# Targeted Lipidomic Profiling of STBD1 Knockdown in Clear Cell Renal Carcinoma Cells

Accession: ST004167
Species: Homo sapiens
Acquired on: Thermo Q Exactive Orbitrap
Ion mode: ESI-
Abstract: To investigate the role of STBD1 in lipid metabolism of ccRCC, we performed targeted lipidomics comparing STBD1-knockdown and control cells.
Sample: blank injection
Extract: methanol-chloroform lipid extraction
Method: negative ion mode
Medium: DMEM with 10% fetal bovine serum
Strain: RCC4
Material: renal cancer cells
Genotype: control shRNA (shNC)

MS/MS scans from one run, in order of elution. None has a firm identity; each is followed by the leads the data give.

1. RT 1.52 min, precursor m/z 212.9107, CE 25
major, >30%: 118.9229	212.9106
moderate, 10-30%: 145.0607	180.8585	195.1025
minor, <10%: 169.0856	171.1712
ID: Likely inorganic or metal-containing ion. (p = 0.80)

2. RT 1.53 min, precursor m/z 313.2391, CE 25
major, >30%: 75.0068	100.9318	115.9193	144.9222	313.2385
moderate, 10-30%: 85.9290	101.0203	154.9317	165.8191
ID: Ion formula probably C18H33O4-. This scan alone may not settle the call. Some main peaks are unassigned, so the spectrum may be mixed. The spectrum may be mixed.

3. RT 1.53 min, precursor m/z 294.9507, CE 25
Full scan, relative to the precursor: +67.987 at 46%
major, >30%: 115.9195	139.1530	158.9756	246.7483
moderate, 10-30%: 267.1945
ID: Likely inorganic or metal-containing ion. (p = 0.65)
